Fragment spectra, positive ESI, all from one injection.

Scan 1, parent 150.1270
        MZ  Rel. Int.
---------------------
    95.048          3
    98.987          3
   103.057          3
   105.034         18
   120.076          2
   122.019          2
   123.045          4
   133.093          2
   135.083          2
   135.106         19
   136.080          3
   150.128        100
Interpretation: Ion formula C10H16N+; adduct and structure open. A better scan would help confirm this. It comes off at 236 s.

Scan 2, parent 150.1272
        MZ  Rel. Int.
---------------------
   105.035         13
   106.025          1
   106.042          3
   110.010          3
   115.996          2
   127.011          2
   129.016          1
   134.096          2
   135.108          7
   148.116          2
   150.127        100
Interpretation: Ion formula probably C10H16N+. A better scan would help confirm this. It comes off at 240 s.

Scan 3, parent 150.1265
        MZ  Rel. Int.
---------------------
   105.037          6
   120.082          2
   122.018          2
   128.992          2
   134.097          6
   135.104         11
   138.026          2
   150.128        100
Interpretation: Ion formula probably C10H16N+. Confidence 0.90. It comes off at 240 s.
Peak assignments: 120.082 C8H10N+ (loss of C2H6); 134.097 C9H12N+ (loss of CH4); 135.104 C9H13N+•; 150.128 C10H16N+ precursor

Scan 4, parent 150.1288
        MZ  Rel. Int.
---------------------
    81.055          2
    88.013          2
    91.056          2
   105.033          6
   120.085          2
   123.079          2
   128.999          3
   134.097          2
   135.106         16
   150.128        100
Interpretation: Mass differences fit C3H9N to 91.056. Fragments with one fitting formula: 134.097 C9H12N+. No formula scored well. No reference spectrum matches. It comes off at 241 s.

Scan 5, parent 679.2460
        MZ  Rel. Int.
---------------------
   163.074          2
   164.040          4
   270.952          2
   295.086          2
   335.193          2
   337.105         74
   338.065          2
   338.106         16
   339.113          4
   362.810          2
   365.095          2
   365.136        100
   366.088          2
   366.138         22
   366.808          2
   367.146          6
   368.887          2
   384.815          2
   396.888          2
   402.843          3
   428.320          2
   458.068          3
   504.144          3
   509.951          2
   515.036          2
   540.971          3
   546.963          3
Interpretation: Ion formula probably C35H35N8O5S+. A better scan would help confirm this. Confidence 0.72. It comes off at 251 s.
Candidates for C35H34N8O5S [M+H]+, with the chance of each: [C-]#[N+]C(=Cc1cc2c(s1)-c1ccc(N(C)CCOC(=O)NCc3ccc(COc4nc(N)nc5nc[nH]c45)cc3)cc1C2(C)C)C(=O)OC 13%; COC(=O)C(C#N)=Cc1cc2c(s1)-c1ccc(N(C)CCOC(=O)NCc3ccc(COc4nc(N)nc5nc[nH]c45)cc3)cc1C2(C)C 6%; something else 81%

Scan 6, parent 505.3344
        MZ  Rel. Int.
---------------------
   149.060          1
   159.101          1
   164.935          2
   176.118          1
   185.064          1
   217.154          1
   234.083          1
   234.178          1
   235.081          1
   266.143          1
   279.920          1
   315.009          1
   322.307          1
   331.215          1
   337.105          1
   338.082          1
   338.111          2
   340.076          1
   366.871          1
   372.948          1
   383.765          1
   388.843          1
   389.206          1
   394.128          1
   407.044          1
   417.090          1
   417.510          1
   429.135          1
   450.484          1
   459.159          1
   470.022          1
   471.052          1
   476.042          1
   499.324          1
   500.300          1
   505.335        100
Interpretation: Ion formula probably C24H50NaO9+. This ion alone may not settle the call. It comes off at 254 s.

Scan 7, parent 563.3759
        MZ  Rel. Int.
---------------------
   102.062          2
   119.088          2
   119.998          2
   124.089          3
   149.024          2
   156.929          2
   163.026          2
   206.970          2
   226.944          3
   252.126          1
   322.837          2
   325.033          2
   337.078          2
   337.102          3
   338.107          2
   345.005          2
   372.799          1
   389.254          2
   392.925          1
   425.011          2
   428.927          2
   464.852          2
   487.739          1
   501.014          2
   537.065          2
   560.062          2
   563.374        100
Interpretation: Ion formula probably C27H56NaO10+. This ion alone may not settle the call. It comes off at 272 s.

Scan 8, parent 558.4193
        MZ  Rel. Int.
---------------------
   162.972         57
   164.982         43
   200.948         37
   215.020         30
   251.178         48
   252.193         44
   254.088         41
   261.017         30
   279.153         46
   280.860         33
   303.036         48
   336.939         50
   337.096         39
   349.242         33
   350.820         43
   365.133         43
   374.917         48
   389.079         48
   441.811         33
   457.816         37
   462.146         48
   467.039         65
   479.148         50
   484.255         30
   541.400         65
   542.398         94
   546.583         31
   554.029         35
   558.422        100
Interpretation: Ion formula probably C27H60NO10+. A better scan would help confirm this. Some main peaks are unassigned, so the spectrum may be mixed. It comes off at 275 s.

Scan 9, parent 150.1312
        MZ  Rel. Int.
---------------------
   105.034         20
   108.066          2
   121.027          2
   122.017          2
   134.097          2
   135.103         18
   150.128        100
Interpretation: No formula scored well. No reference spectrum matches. It comes off at 277 s.

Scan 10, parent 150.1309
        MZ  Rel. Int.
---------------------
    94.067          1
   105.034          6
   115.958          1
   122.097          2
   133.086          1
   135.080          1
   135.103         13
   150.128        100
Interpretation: Mass differences fit C4H8 to 94.067. No formula scored well. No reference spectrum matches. It comes off at 286 s.

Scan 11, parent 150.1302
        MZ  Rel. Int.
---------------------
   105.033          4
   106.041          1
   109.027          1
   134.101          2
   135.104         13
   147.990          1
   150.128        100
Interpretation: Ion formula probably C10H16N+. Confidence 0.83. It comes off at 301 s.
Peak assignments: 135.104 C9H13N+•; 150.128 C10H16N+ precursor

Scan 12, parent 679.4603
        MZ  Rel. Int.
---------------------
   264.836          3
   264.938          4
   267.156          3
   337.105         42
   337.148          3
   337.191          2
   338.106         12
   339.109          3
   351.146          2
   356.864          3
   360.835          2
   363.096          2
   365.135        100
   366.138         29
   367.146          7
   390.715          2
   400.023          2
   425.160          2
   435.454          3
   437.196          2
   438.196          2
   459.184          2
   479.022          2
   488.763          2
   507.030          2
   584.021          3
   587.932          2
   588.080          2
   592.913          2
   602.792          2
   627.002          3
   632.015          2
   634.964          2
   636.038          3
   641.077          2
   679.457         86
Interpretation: Ion formula probably C33H68NaO12+. This ion alone may not settle the call. It comes off at 308 s.

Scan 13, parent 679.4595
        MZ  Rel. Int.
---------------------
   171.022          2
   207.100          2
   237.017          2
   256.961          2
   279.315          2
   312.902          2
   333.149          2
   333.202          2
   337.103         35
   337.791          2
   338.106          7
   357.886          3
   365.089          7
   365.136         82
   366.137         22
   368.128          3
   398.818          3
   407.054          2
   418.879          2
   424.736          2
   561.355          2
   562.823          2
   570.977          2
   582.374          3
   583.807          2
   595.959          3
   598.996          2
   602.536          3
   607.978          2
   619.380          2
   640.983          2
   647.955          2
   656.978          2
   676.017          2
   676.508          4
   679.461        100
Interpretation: Ion formula probably C33H68NaO12+. This ion alone may not settle the call. It comes off at 309 s.

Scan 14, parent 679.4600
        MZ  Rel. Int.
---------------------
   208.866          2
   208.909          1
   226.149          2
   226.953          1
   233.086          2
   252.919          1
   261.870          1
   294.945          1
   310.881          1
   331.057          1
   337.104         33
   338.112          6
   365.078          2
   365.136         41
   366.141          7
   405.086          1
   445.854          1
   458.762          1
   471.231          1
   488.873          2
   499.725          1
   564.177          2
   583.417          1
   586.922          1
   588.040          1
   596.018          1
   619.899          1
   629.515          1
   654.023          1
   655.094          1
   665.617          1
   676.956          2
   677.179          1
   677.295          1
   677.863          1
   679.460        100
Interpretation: Ion formula probably C33H68NaO12+. This ion alone may not settle the call. It comes off at 310 s.

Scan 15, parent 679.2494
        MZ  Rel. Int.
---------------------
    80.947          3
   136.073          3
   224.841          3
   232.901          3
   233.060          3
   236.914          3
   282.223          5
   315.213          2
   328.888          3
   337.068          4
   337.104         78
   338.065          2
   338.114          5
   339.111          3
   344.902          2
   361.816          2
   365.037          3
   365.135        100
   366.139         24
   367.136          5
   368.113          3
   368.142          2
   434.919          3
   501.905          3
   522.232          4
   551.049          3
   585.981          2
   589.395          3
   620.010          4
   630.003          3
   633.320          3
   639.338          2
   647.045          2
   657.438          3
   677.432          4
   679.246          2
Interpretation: Candidate ion formulas, none certain: C35H39N2O12+ 0.09. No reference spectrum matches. It comes off at 317 s.

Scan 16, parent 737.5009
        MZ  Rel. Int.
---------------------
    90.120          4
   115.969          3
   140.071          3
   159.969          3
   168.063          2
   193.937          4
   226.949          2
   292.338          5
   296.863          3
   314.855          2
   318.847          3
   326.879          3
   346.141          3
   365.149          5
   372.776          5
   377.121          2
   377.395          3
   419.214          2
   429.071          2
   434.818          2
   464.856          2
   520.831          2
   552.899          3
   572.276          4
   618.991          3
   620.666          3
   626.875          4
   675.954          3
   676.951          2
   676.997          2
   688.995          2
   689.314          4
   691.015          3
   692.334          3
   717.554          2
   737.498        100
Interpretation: Ion formula C36H74NaO13+; adduct and structure open. This ion alone may not settle the call. It comes off at 327 s.

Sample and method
MS platform: maXis
Run type: pooled QC
Study: Danone fermentation study
Repository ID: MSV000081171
